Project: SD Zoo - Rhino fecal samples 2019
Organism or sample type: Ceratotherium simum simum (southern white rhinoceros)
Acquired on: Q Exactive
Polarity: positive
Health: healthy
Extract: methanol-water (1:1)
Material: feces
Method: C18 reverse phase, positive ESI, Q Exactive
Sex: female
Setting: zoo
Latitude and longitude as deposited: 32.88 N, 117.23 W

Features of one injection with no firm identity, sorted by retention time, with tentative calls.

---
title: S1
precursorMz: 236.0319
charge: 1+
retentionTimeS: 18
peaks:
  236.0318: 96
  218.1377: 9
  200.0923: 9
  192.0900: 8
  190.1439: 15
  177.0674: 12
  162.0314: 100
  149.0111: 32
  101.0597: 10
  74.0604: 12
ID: Mass differences fit C2H2O3 to 162.0314. Formula candidates: C7H11NO6P+ (score 0.66, explains 53%). Top candidate: [M+H]+ of C7H10NO6P. Assuming C7H11NO6P+: fragment formulas: 162.0314 C5H9NO3P+, 101.0597 C5H9O2+, 74.0604 C3H8NO+.

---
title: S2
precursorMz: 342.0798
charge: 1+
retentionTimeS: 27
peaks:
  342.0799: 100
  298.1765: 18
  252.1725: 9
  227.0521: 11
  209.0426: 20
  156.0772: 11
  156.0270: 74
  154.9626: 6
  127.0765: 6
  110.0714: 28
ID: Low-mass fragments fit 156.0772 C6H10N3O2+, 110.0714 C5H8N3+. Often a marker: 110.0714 (histidine immonium); isomers are possible.

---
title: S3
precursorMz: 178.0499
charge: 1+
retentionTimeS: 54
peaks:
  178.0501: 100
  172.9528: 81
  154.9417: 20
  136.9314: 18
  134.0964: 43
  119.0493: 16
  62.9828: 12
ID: Tentative composition C9H8NO3+. Possibly formed in the source.

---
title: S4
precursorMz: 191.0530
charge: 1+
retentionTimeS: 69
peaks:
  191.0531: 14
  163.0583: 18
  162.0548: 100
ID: Likely Kynurenic acid, O=C(O)c1cc(=O)c2ccccc2[nH]1 (C10H7NO3, [M+H]+). The selected precursor is its M+1 isotope peak. Confidence 0.72.

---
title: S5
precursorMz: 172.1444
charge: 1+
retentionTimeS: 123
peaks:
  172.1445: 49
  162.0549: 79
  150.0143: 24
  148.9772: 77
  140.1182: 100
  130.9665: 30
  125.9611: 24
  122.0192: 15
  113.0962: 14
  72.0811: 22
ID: Tentative composition C8H18N3O+. Much of the strong signal is not assigned to this ion.

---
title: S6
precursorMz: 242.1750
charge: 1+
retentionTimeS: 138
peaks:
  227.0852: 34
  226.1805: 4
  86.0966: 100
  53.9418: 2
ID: Tentative composition C13H24NO3+. Class: Carboxylic acids and derivatives. Confidence 0.89.
Peaks:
  86.0966: C5H12N+

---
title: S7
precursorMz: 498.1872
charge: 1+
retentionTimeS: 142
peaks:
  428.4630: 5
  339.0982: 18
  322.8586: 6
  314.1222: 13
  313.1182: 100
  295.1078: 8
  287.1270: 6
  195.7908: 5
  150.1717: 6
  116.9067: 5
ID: Formula candidates: C25H28N3O8+ (score 0.29, explains 50%).

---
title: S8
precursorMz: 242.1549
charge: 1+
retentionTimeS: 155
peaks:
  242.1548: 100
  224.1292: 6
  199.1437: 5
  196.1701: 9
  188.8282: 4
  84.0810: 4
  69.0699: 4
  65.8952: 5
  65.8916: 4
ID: The ion is C11H25NNaOS+. This ion alone may not settle the call.

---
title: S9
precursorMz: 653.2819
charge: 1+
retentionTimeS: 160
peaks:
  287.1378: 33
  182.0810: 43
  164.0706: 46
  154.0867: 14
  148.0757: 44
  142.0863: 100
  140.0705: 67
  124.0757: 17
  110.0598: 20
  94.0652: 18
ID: Tentative composition C33H41N4O10+. Confidence 0.52.
Peaks:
  94.0652: C6H8N+
  110.0598: C6H8NO+
  124.0757: C7H10NO+
  140.0705: C7H10NO2+
  142.0863: C7H12NO2+
  148.0757: C9H10NO+
  154.0867: C8H12NO2+
  164.0706: C9H10NO2+
  182.0810: C9H12NO3+

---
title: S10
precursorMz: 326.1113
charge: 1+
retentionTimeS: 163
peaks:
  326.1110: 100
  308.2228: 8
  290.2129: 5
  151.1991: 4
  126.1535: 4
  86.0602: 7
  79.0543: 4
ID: Tentative composition C15H17N3NaO4+. This ion alone may not settle the call.

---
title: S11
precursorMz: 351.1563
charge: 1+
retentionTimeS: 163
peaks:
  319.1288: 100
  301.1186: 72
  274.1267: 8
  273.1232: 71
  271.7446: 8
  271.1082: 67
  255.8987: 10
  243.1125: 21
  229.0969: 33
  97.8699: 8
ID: Ion C17H23N2O6+, likely [M+H]+ of C17H22N2O6; structure open. Confidence 0.86.
Peaks:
  229.0969: C13H13N2O2+
  243.1125: C14H15N2O2+
  271.1082: C15H15N2O3+ loss of C2H8O3
  273.1232: C15H17N2O3+ loss of C2H6O3
  301.1186: C16H17N2O4+ loss of CH6O2
  319.1288: C16H19N2O5+ loss of CH4O

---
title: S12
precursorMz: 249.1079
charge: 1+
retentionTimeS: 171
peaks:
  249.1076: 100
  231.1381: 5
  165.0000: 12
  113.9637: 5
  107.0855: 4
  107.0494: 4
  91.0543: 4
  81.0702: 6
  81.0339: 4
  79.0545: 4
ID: Tentative composition C9H17N2O6+. This spectrum alone may not be enough to confirm it.

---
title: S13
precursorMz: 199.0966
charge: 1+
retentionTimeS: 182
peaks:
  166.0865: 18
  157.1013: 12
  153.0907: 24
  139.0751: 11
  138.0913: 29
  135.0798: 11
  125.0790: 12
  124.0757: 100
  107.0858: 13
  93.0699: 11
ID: Ion C10H15O4+, likely [M+H]+ of C10H14O4; structure open. Much of the strong signal is not assigned to this ion.

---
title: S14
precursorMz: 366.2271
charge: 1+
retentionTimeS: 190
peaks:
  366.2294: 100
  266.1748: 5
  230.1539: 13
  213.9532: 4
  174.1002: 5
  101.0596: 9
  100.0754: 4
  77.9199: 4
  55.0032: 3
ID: Tentative composition C20H32NO5+. Confidence 0.51.
Peaks:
  100.0754: C5H10NO+
  101.0596: C5H9O2+
  230.1539: C15H20NO+
  266.1748: C15H24NO3+
  366.2294: precursor

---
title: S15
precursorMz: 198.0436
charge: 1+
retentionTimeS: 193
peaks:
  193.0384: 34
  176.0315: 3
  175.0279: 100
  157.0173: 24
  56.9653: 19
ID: Likely metal adduct ion. Confidence 0.65.

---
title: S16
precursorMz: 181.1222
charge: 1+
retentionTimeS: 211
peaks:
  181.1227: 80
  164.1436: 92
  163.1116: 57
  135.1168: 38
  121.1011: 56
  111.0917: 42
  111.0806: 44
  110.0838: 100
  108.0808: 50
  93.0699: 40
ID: The ion is C11H17O2+. Confidence 1.00.
Peaks:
  93.0699: C7H9+ loss of C4H8O2
  111.0806: C7H11O+ loss of C4H6O
  121.1011: C9H13+ loss of C2H4O2
  135.1168: C10H15+ loss of CH2O2
  163.1116: C11H15O+ loss of H2O
  181.1227: precursor

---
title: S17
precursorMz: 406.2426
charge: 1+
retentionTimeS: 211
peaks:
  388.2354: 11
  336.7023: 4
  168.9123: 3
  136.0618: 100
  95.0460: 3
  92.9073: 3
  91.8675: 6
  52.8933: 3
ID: Low-mass fragments fit 136.0618 C5H6N5+. Often a marker: 136.0618 (protonated adenine); isomers are possible. Formula candidates: C18H33N5NaO4+ (score 0.11, explains 40%).

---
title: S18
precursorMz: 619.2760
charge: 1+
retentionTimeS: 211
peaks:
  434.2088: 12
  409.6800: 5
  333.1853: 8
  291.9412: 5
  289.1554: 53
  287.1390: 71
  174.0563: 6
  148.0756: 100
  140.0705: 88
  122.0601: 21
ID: Ion C33H39N4O8+, likely [M+H]+ of C33H38N4O8; structure open. Class: Tetrapyrroles and derivatives. Confidence 0.89.
Peaks:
  122.0601: C7H8NO+
  140.0705: C7H10NO2+
  148.0756: C9H10NO+
  287.1390: C16H19N2O3+
  289.1554: C16H21N2O3+
  333.1853: C23H25O2+
Possible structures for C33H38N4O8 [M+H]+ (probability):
  C=CC1=C(C)C(Cc2[nH]c(C3c4[nH]c(CC5NC(=O)C(C)=C5CCO)c(C)c4C(=O)C3C(=O)O)c(CCC(=O)O)c2C)NC1=O (in silico), p=0.19
  something else, p=0.81

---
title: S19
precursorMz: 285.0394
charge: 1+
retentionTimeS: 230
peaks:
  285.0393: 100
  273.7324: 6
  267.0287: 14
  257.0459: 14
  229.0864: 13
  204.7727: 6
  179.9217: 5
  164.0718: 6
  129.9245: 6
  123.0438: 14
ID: The ion is C15H9O6+.

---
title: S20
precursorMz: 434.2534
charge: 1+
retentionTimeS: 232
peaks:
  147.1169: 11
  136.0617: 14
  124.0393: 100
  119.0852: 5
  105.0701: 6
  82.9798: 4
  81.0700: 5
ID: Low-mass fragments fit 147.1169 C11H15+, 136.0617 C5H6N5+, 124.0393 C6H6NO2+, 119.0852 C9H11+, 105.0701 C8H9+.

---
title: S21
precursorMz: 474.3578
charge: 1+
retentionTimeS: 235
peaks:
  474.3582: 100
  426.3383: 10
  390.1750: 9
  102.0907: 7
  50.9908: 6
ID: Tentative composition C29H48NO4+.

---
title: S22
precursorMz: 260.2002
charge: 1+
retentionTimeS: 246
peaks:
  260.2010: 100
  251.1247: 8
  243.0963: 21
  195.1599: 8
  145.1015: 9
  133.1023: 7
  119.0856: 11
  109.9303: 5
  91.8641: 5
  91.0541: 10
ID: Low-mass fragments fit 145.1015 C11H13+, 119.0856 C9H11+, 91.0541 C7H7+. Often a marker: 91.0541 (benzyl or tropylium); isomers are possible.

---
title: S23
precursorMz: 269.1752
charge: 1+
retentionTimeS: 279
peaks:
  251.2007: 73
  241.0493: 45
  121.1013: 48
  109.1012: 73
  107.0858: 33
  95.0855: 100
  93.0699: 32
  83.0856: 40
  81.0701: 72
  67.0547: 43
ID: Low-mass fragments fit 121.1013 C9H13+, 109.1012 C8H13+, 107.0858 C8H11+, 95.0855 C7H11+, 93.0699 C7H9+, 83.0856 C6H11+, 81.0701 C6H9+, 67.0547 C5H7+.

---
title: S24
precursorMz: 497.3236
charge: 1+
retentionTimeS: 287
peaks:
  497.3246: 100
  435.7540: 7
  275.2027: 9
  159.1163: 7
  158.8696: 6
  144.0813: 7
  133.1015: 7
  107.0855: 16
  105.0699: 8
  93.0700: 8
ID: Tentative composition C29H46NaO5+. Confidence 0.69.
Peaks:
  93.0700: C7H9+
  105.0699: C8H9+
  107.0855: C8H11+
  133.1015: C10H13+
  159.1163: C12H15+
  497.3246: precursor

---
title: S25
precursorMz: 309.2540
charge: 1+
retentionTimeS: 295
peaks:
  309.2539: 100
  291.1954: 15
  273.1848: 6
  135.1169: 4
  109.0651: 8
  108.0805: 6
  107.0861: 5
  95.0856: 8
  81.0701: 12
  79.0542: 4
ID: Low-mass fragments fit 135.1169 C10H15+, 109.0651 C7H9O+, 108.0805 C7H10N+, 95.0856 C7H11+, 81.0701 C6H9+, 79.0542 C6H7+.

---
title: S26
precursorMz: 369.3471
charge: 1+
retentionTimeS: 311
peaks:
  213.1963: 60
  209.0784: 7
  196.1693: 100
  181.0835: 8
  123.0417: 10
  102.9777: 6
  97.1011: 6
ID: Tentative composition C22H45N2O2+. Confidence 0.51.
Peaks:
  97.1011: C7H13+
  196.1693: C12H22NO+
  213.1963: C12H25N2O+

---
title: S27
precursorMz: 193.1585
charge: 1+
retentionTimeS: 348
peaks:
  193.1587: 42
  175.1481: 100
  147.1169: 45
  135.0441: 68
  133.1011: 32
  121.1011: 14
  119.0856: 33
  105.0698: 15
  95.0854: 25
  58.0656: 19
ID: Ion C13H21O+, likely [M+H]+ of C13H20O; structure open. Confidence 0.80.
Peaks:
  95.0854: C7H11+ loss of C6H10O
  105.0698: C8H9+ loss of C5H12O
  119.0856: C9H11+ loss of C4H10O
  121.1011: C9H13+ loss of C4H8O
  133.1011: C10H13+ loss of C3H8O
  147.1169: C11H15+ loss of C2H6O
  175.1481: C13H19+ loss of H2O
  193.1587: precursor

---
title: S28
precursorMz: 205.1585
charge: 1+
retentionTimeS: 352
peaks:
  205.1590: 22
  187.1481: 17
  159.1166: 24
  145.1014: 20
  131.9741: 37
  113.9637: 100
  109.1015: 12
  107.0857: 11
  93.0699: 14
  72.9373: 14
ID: The ion is C14H21O+. Much of the strong signal is not assigned to this ion.

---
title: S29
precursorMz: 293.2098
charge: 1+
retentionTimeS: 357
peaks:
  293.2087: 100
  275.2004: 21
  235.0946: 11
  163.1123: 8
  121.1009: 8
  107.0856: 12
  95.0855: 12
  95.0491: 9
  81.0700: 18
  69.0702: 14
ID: Mass differences fit H2O to 275.2004. Low-mass fragments fit 163.1123 C11H15O+, 121.1009 C9H13+, 107.0856 C8H11+, 95.0855 C7H11+, 95.0491 C6H7O+, 81.0700 C6H9+, 69.0702 C5H9+.

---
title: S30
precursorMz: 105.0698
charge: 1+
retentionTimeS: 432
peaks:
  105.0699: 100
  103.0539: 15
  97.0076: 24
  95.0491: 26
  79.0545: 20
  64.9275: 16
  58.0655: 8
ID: Tentative composition C8H9+. This ion alone may not settle the call.

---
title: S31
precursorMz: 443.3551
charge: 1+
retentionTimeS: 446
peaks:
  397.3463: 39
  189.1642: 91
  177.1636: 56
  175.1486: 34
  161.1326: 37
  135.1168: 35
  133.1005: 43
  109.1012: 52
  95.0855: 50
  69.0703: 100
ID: Formula candidates: C26H51O3S+ (score 0.54, explains 78%). Assuming C26H51O3S+: assigned ions: 189.1642 C14H21+, 177.1636 C13H21+, 175.1486 C13H19+, 161.1326 C12H17+, 135.1168 C10H15+, 133.1005 C10H13+, 109.1012 C8H13+, 95.0855 C7H11+, 69.0703 C5H9+.

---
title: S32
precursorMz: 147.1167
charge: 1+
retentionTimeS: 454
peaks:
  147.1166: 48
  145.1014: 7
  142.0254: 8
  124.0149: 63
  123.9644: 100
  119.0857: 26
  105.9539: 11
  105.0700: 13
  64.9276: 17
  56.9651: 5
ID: Tentative composition C11H15+. Much of the strong signal is not assigned to this ion.
